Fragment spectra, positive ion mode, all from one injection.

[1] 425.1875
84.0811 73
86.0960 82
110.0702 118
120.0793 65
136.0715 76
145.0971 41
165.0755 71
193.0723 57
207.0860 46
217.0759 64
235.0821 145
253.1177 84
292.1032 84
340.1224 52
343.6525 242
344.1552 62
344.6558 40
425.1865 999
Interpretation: Small ions: 86.0960 C5H12N+, 84.0811 C5H10N+. Often a marker: 86.0960 (leucine or isoleucine immonium), 84.0811 (lysine or pipecolate immonium); isomers are possible. RT = 1.3 min

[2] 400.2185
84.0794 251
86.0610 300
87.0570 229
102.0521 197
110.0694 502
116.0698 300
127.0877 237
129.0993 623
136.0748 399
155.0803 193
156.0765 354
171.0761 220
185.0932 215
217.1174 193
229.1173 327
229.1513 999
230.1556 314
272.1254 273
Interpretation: Small ions: 116.0698 C5H10NO2+, 86.0610 C4H8NO+, 84.0794 C5H10N+. Often a marker: 84.0794 (lysine or pipecolate immonium); isomers are possible. RT = 1.6 min

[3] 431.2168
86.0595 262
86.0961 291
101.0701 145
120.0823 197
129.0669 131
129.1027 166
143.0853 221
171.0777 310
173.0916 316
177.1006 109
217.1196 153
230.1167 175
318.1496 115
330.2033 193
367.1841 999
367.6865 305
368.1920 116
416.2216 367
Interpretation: Small ions: 143.0853 C11H11+, 101.0701 C4H9N2O+, 86.0961 C5H12N+, 86.0595 C4H8NO+. Often a marker: 86.0961 (leucine or isoleucine immonium); isomers are possible. RT = 2.1 min

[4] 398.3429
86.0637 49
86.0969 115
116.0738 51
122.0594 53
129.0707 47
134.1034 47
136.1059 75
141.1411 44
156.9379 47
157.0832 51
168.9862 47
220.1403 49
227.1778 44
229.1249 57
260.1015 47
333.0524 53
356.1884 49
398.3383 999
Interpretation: Small ions: 129.0707 C10H9+, 86.0969 C5H12N+. Often a marker: 86.0969 (leucine or isoleucine immonium); isomers are possible. RT = 3.2 min

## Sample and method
Organism listed for the study: Homo sapiens
MS platform: maXis
Preparation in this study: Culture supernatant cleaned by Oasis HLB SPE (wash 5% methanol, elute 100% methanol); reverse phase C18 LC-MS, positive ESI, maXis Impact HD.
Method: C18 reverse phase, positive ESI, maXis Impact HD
Medium: reinforced clostridial medium
Material: culture supernatant
Setting: aerobic
Extract: SPE, 100% methanol elution
Strain: Streptococcus gallolyticus TX20005
Study: HMP cultures full set
Repository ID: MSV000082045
